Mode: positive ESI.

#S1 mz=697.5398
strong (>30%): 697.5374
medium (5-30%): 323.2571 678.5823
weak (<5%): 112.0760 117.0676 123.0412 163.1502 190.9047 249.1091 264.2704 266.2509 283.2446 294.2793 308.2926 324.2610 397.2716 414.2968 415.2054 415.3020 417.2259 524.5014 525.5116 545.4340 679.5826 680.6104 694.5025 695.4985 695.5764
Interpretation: Tentative composition C42H74NaO6+. A better scan would help confirm this. RT 10.4 min.

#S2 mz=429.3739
strong (>30%): 429.3740 [C29H49O2+ precursor]
medium (5-30%): 81.0705 [C6H9+] 95.0860 [C7H11+] 109.1013 [C8H13+] 135.1167 [C10H15+] 145.1009 [C11H13+] 147.1161 [C11H15+] 157.1010 [C12H13+] 159.1178 [C12H15+] 175.1124 [C12H15O+] 393.3510 [C29H45+ (loss of 2 H2O)] 411.3640 [C29H47O+ (loss of H2O)] 412.3666
weak (<5%): 93.0690 [C7H9+] 107.0859 [C8H11+] 123.1167 [C9H15+] 133.1010 [C10H13+] 137.1329 [C10H17+] 149.1323 [C11H17+] 161.0971 [C11H13O+] 163.1128 [C11H15O+] 173.1327 [C13H17+] 177.1278 [C12H17O+] 185.1329 [C14H17+] 199.1480 [C15H19+] 213.1641 [C16H21+] 253.1957 394.3530
Interpretation: Tentatively CCC(CCC(C)C1CCC2C3C(=O)C=C4CC(O)CCC4(C)C3CCC12C)C(C)C or a related isomer (C29H48O2, [M+H]+). Estimated probability 0.51. RT 10.0 min.
Ranked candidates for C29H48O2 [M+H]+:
- CCC(CCC(C)C1CCC2C3C(=O)C=C4CC(O)CCC4(C)C3CCC12C)C(C)C: 24%
- 6alpha-hydroxystigmast-4-en-3-one, CCC(CCC(C)C1CCC2C3CC(O)C4=CC(=O)CCC4(C)C3CCC12C)C(C)C: 10%
- CCC(CCC(C)C1CCC2C3C(C=O)=C4CC(O)CCC4(C)C3CCC12C)C(C)C: 5%
- not listed: 61%

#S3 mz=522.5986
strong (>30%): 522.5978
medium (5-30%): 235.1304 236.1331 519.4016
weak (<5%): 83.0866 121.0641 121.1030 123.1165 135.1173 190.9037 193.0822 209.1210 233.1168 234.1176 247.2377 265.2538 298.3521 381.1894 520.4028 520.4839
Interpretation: Tentative composition C36H76N+. A better scan would help confirm this. RT 10.2 min.

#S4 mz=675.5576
strong (>30%): 357.2794 [C24H37O2+]
medium (5-30%): 149.1324 [C11H17+] 261.1855 [C17H25O2+] 265.2530 [C18H33O+] 283.2627 [C18H35O2+] 311.2736 [C23H35+] 339.2689 [C24H35O+] 358.2832 673.4697
weak (<5%): 135.1177 [C10H15+] 147.1186 161.1334 163.1483 [C12H19+] 175.1482 181.1234 189.1641 193.1238 195.1390 [C12H19O2+] 201.1644 215.1793 221.1554 235.1696 247.1695 247.2433 275.2019 [C18H27O2+] 321.2573 [C24H33+] 340.2721 359.2861
Interpretation: Ion C42H75O6+, likely [M+H]+ of C42H74O6; structure open. Class: Steroids and steroid derivatives. Estimated probability 0.88. RT 10.4 min.
Ranked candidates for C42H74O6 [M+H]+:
- CCCCCCC(O)CCCCCCCCCCC(=O)OC1CCC2(C)C(CCC3C2CC(O)C2(C)C(C(C)CCC(=O)O)CCC32)C1 (in silico): 8%
- CCCCCCC(O)CCCCCCCCCCC(=O)OC1CCC2(C)C(C1)CC(O)C1C2CCC2(C)C(C(C)CCC(=O)O)CCC12 (in silico): 6%
- not listed: 86%

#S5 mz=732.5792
strong (>30%): 339.2694 [C24H35O+] 414.3009 [C26H40NO3+] 729.0008 729.5040
medium (5-30%): 158.0822 [C7H12NO3+] 161.1316 [C12H17+] 184.0734 201.1623 [C15H21+] 215.1795 [C16H23+] 252.1615 [C14H22NO3+] 264.2680 [C18H34N+] 321.2578 [C24H33+] 415.3027 730.0034 730.5013
weak (<5%): 133.0999 136.1218 147.1149 203.1428 203.1781 229.1618 [C16H21O+] 257.1907 278.1768 292.1888 304.1924 322.2578 340.2789 728.5002
Interpretation: Ion C44H78NO7+, likely [M+H]+ of C44H77NO7; structure open. A better scan would help confirm this. Estimated probability 0.78. RT 9.8 min.
Ranked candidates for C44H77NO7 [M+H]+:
- CCCCCCC(O)CCCCCCCCCCC(=O)OC1CCC2(C)C(CCC3C2CC(O)C2(C)C(C(C)CCC(=O)NCC(=O)O)CCC32)C1 (in silico): 12%
- not listed: 88%

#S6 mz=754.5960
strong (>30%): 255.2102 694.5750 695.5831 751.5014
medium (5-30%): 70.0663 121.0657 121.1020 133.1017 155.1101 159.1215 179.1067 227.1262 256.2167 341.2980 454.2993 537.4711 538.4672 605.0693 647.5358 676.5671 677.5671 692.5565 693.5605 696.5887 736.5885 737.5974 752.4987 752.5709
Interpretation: Mass differences fit H2O to 736.5885, C2H4O2 to 694.5750. Fragments with one fitting formula: 70.0663 C4H8N+. RT 9.7 min.

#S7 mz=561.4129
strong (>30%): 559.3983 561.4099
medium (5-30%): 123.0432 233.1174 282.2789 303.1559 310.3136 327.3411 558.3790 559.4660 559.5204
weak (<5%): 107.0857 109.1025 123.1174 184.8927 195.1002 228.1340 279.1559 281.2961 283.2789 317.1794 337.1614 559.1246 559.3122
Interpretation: Fragments with one fitting formula: 109.1025 C8H13+. Candidate ion formulas, none certain: C29H57N2O8+, score 0.13. RT 10.0 min.

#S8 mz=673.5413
strong (>30%): 309.2579 [C23H33+] 355.2624 [C24H35O2+] 356.2701 357.2784 [C24H37O2+] 671.4875
medium (5-30%): 109.1002 [C8H13+] 135.1187 [C10H15+] 147.1172 [C11H15+] 149.1326 [C11H17+] 161.1329 [C12H17+] 215.1789 [C16H23+] 216.1860 227.1441 [C16H19O+] 245.1538 [C16H21O2+] 279.2339 [C18H31O2+] 280.2642 310.2605 317.1770 [C19H25O4+] 337.2517 [C24H33O+] 338.2569 358.2844 373.2745 [C24H37O3+] 387.2438 411.3648 [C29H47O+] 417.2252 418.2289 419.2460 [C24H35O6+] 670.4797
Interpretation: [M+H]+ of C42H72O6; probably CCCCCCCCC=CCCCCCCCC(=O)OC1CCC2(C)C(C1)CC(O)C1C2CC(O)C2(C)C(C(C)CCC(=O)O)CCC12 or a near isomer. Class: Steroids and steroid derivatives. Estimated probability 0.75. RT 10.2 min.
Ranked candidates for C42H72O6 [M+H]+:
- CCCCCCCCC=CCCCCCCCC(=O)OC1CCC2(C)C(C1)CC(O)C1C2CC(O)C2(C)C(C(C)CCC(=O)O)CCC12: 8%
- CCCCCCC(O)CC=CCCCCCCCC(=O)OC1CCC2(C)C(CCC3C2CC(O)C2(C)C(C(C)CCC(=O)O)CCC32)C1 (in silico): 3%
- not listed: 89%

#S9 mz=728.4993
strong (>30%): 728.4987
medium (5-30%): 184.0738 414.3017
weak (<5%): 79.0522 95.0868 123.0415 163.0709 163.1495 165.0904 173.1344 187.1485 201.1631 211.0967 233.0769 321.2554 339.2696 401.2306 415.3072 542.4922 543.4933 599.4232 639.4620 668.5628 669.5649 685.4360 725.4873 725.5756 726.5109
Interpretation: Fragments with one fitting formula: 163.1495 C12H19+, 95.0868 C7H11+. RT 9.7 min.

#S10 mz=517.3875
strong (>30%): 233.1152 [C12H18NaO3+] 517.3878
medium (5-30%): 234.1183 235.1304 [C12H20NaO3+]
weak (<5%): 133.1025 179.0671 183.0576 195.1028 231.0999 236.1346 251.1249 261.1443 515.3844 515.4521
Interpretation: Ion C30H54NaO5+, likely [M+Na]+ of C30H54O5; structure open. Estimated probability 0.88. RT 10.3 min.

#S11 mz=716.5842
strong (>30%): 323.2751 [C24H35+] 341.2849 [C24H37O+] 416.3170 [C26H42NO3+] 417.3203
medium (5-30%): 135.1180 [C10H15+] 149.1317 [C11H17+] 163.1473 [C12H19+] 252.1617 [C14H22NO3+] 324.2762 342.2888 357.2816 [C24H37O2+] 359.2950 [C24H39O2+] 418.3212 538.5280
weak (<5%): 76.0403 158.0805 [C7H12NO3+] 161.1302 177.1291 189.1666 213.1642 280.1886 283.2631 358.2820 360.2970 433.2271 713.4829 713.5554 714.5233
Interpretation: Ion C44H78NO6+, likely [M+H]+ of C44H77NO6; structure open. Class: Steroids and steroid derivatives. Estimated probability 0.88. RT 10.4 min.
Ranked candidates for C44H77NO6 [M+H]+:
- CCCCCCC(O)CCCCCCCCCCC(=O)OC1CCC2(C)C(CCC3C2CCC2(C)C(C(C)CCC(=O)NCC(=O)O)CCC32)C1 (in silico): 17%
- not listed: 83%

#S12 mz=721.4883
strong (>30%): 721.4869 [C39H70NaO10+ precursor]
medium (5-30%): 211.0944 [C9H16NaO4+] 437.2156 [C21H34NaO8+] 533.3815 534.3865 719.4961
weak (<5%): 97.1025 [C7H13+] 125.0974 [C8H13O+] 171.1030 [C9H15O3+] 184.0725 209.0796 212.0980 227.1283 228.1309 249.1100 325.1626 415.2407 415.2799 [C24H40NaO4+] 438.2224 511.4013 531.3661 [C30H52NaO6+] 535.3794 546.4811 551.3893 [C30H56NaO7+] 577.5089 718.4973 718.6302 719.6531
Interpretation: Tentative composition C39H70NaO10+. RT 10.0 min.

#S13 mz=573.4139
strong (>30%): 317.1732 [C17H26NaO4+] 573.4134 [C33H58NaO6+ precursor]
medium (5-30%): 315.1599 318.1765 571.3947
weak (<5%): 107.0851 109.1039 123.0407 123.1190 159.1159 161.1318 179.0672 181.0864 237.1106 252.1294 253.1076 311.1559 316.1602 319.1833 319.2484 365.1952 377.2704 557.4572 559.4038 559.4819 571.4708
Interpretation: Ion C33H58NaO6+, likely [M+Na]+ of C33H58O6; structure open. Estimated probability 0.89. RT 10.2 min.

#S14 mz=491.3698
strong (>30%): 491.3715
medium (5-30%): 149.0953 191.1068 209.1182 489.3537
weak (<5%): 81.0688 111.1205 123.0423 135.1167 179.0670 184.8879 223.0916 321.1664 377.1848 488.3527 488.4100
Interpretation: Tentative composition C30H51O5+. A better scan would help confirm this. RT 10.0 min.

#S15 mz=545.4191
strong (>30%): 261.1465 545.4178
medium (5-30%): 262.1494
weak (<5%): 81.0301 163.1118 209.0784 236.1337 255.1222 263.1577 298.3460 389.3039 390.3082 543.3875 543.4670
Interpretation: Ion C32H58NaO5+, likely [M+Na]+ of C32H58O5; structure open. Estimated probability 0.88. RT 10.4 min.
Ranked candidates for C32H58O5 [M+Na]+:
- CCCCCCCCCCCCCCCCCC(=O)OC1CCC(C)C23OC(C)C(CC(O)C12C)C3O (in silico): 4%
- CCCCCCCCCCCCCCCCCC(=O)OC1CCC(O)C2CC(=O)OC(C)CCCCC12 (in silico): 3%
- CCCCCCCCCCCCCCCCCOC1OC2OC3(C)CCC4C(C)CCC(C1C)C24OO3 (in silico): 3%
- not listed: 90%

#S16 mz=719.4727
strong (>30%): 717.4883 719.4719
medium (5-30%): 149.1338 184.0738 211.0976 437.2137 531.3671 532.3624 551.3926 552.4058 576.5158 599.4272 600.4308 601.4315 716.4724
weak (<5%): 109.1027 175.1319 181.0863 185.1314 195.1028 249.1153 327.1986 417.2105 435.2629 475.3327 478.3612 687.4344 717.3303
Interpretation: Fragments with one fitting formula: 149.1338 C11H17+, 109.1027 C8H13+. RT 9.7 min.

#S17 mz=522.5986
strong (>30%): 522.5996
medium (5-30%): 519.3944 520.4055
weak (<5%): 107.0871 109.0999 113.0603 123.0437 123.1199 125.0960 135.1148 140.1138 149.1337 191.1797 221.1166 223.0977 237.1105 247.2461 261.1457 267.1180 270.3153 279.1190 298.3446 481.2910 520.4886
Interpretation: Tentative composition C36H76N+. A better scan would help confirm this. RT 9.9 min.

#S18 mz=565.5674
strong (>30%): 282.2794 [C18H36NO+] 310.3123 [C20H40NO+]
medium (5-30%): 195.1016 197.1314 263.1611 267.2713 [C18H35O+] 281.2974 [C18H37N2+] 283.2849 299.3070 [C18H39N2O+] 309.3270 [C20H41N2+] 311.3156 327.3397 [C20H43N2O+] 328.3416 563.3928 565.5655 [C36H73N2O2+ precursor]
weak (<5%): 107.0842 [C8H11+] 111.1186 131.0876 133.1045 145.0980 159.1186 163.0755 300.3101 310.2689 312.3233 338.2655 449.2510 562.4089
Interpretation: [M+H]+ of C36H72N2O2; probably N-[2-(hexadecanoylamino)ethyl]octadecanamide, CCCCCCCCCCCCCCCCCC(=O)NCCNC(=O)CCCCCCCCCCCCCCC or a near isomer. Estimated probability 0.71. RT 9.7 min.
Ranked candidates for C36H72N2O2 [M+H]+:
- N-[2-(hexadecanoylamino)ethyl]octadecanamide, CCCCCCCCCCCCCCCCCC(=O)NCCNC(=O)CCCCCCCCCCCCCCC: 71%
- not listed: 29%

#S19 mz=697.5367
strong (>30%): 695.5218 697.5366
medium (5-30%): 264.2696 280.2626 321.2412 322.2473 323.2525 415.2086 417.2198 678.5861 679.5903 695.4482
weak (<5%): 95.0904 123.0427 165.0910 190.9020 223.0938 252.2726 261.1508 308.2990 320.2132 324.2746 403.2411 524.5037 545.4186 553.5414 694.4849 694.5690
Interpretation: Tentative composition C42H74NaO6+. A better scan would help confirm this. RT 10.5 min.

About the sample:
Organism or sample type: Homo sapiens
Mass spectrometer: maXis
Preparation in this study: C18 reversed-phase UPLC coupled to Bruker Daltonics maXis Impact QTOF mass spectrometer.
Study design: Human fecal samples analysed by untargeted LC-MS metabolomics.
Material: feces
Method: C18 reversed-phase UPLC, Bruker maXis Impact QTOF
Project: ONR - Human- QTOF
Accession: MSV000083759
